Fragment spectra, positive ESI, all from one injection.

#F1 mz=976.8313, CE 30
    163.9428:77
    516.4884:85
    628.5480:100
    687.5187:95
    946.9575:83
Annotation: Ion formula probably C63H110NO6+. A better scan would help confirm this. Some main peaks are unassigned, so the spectrum may be mixed. It comes off at 20.9 min.

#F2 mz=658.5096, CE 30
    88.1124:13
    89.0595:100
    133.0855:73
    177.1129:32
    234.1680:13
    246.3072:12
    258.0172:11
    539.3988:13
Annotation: Ion formula probably C33H72NO11+. It comes off at 20.9 min.
Peak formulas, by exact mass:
- m/z 89.0595 C4H9O2+
- m/z 133.0855 C6H13O3+
Structure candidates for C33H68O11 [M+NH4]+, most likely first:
- C13-Alcohol-10-ethoxylate, CCCCCCCCCCCCCOCCOCCOCCOCCOCCOCCOCCOCCOCCOCCO 16%
- other 84%

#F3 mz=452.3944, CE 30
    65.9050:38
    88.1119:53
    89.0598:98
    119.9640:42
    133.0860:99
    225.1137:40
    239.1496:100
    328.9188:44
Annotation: Ion formula probably C24H54NO6+. It comes off at 20.9 min.

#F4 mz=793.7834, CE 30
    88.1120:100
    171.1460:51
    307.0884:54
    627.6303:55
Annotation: Ion formula probably C51H102NO4+. What was isolated is the M+1 isotope of that ion. It comes off at 20.9 min.

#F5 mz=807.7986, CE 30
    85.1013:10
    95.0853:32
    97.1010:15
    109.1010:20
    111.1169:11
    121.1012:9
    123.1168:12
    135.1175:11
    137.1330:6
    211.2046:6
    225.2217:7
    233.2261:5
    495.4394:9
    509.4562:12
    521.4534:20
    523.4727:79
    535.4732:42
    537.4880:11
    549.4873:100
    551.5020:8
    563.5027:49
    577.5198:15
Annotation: Small ions: 123.1168 C9H15+, 121.1012 C9H13+, 111.1169 C8H15+, 109.1010 C8H13+, 97.1010 C7H13+, 95.0853 C7H11+, 85.1013 C6H13+. Formula: undetermined. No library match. It comes off at 20.9 min.

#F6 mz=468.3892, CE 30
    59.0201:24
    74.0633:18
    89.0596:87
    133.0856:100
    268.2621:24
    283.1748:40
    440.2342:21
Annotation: Likely formula C24H50O7 ([M+NH4]+, ion C24H54NO7+). It comes off at 20.9 min.
Peak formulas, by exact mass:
- m/z 283.1748 C12H27O7+ (loss of C12H27N)
Structure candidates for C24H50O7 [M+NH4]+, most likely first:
- Hexaethylene glycol monododecyl ether, CCCCCCCCCCCCOCCOCCOCCOCCOCCOCCO 14%
- CCCCCCCCCCC(C)OCCOCCOCCOCCOCCOCCO (in silico) 10%
- CC(C)CC(C)CC(CC(C)C)OCCOCCOCCOCCOCCOCCO 5%
- other 71%

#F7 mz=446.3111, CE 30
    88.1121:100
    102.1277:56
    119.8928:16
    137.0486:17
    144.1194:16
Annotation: Small ions: 102.1277 C6H16N+, 88.1121 C5H14N+. Formula candidates: C23H44NO7+ 0.33. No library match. It comes off at 20.9 min.

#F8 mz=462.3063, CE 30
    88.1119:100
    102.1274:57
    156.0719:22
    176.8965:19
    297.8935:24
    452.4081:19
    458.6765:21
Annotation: Small ions: 102.1274 C6H16N+, 88.1119 C5H14N+. Formula candidates: C23H44NO8+ 0.15. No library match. It comes off at 20.9 min.

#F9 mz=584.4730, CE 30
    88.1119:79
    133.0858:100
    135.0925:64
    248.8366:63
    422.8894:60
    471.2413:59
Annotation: Ion formula probably C30H66NO9+. Some main peaks are unassigned, so the spectrum may be mixed. It comes off at 20.9 min.

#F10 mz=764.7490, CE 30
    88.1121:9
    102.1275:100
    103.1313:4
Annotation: Ion formula probably C49H98NO4+. A better scan would help confirm this. It comes off at 20.9 min.

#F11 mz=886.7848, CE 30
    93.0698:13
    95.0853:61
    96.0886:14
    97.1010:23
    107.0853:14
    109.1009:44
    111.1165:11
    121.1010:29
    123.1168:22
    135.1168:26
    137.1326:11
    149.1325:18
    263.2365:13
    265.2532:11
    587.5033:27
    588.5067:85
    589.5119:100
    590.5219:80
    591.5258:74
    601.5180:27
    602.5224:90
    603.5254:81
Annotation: Composition C56H104NO6+; not identified further. It comes off at 20.9 min.

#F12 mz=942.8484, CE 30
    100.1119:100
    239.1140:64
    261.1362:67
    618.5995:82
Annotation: Ion formula probably C60H112NO6+. It comes off at 20.9 min.
Peak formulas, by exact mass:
- m/z 239.1140 C12H17NO4+•
- m/z 261.1362 C15H19NO3+•

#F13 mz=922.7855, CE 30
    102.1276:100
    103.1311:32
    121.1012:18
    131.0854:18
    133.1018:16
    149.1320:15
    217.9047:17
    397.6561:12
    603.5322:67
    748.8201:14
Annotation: Ion formula probably C59H104NO6+. It comes off at 20.9 min.
Peak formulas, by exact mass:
- m/z 121.1012 C9H13+
- m/z 131.0854 C10H11+
- m/z 133.1018 C10H13+
- m/z 149.1320 C11H17+
- m/z 603.5322 C39H71O4+

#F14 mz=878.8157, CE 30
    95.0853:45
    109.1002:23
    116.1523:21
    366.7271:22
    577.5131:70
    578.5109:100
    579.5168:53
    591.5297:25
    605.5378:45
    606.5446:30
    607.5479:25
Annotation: Ion formula probably C55H108NO6+. It comes off at 20.9 min.

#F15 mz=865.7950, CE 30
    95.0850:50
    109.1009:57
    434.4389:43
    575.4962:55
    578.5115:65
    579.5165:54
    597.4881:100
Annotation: Ion formula probably C53H105N2O6+. This ion alone may not settle the call. It comes off at 20.9 min.

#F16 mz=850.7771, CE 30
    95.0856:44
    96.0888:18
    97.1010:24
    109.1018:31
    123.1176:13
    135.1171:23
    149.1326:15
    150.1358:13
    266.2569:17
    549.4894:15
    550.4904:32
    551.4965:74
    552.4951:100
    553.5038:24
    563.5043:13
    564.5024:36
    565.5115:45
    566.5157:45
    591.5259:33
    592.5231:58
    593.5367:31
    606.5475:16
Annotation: Composition C53H102NO6+; not identified further. What was isolated is the M+2 isotope of that ion. It comes off at 20.9 min.

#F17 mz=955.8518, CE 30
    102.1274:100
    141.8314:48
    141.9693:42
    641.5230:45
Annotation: Ion formula probably C61H112NO6+. What was isolated is the M+1 isotope of that ion. It comes off at 20.9 min.

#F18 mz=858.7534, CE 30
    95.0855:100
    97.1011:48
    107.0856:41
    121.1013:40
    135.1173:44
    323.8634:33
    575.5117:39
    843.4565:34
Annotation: Ion formula probably C54H100NO6+. Likely class: Glycerolipids. The spectrum may be mixed. It comes off at 20.9 min.
Peak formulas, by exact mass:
- m/z 95.0855 C7H11+
- m/z 97.1011 C7H13+
- m/z 107.0856 C8H11+
- m/z 121.1013 C9H13+
- m/z 135.1173 C10H15+

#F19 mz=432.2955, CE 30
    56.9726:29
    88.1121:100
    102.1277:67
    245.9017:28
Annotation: Ion formula probably C22H42NO7+. It comes off at 20.9 min.
Peak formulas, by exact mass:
- m/z 88.1121 C5H14N+
- m/z 102.1277 C6H16N+

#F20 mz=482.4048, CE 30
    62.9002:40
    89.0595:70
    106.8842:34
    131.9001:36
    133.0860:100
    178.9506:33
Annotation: Likely formula C25H52O7 ([M+NH4]+, ion C25H56NO7+). Likely class: Organooxygen compounds. A better scan would help confirm this. It comes off at 20.9 min.
Structure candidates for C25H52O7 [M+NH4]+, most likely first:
- CCCCCCCCCCCCCOCCOCCOCCOCCOCCOCCO 25%
- CCCCCCCCCCCC(C)OCCOCCOCCOCCOCCOCCO (in silico) 5%
- other 70%

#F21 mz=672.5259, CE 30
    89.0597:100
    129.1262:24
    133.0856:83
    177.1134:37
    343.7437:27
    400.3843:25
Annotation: Likely formula C34H70O11 ([M+NH4]+, ion C34H74NO11+). A better scan would help confirm this. It comes off at 21.0 min.
Peak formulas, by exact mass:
- m/z 89.0597 C4H9O2+
- m/z 129.1262 C8H17O+
- m/z 133.0856 C6H13O3+
Structure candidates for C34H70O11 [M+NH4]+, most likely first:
- CCCCCCCCCCCCCCOCCOCCOCCOCCOCCOCCOCCOCCOCCOCCO 32%
- other 68%

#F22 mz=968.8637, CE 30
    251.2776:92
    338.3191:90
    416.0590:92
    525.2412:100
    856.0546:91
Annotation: Ion formula probably C62H114NO6+. Some main peaks are unassigned, so the spectrum may be mixed. It comes off at 21.0 min.

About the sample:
Mass spectrometer: Thermo Orbitrap ID-X Tribrid
Sample metadata: method: positive mode lipidomics, C18; run type: pooled QC; material: Worms; chromatography: Reversed phase; Thermo Accucore Vanquish C18+ UHPLC (100 x 2.1mm, 1.5um)
Data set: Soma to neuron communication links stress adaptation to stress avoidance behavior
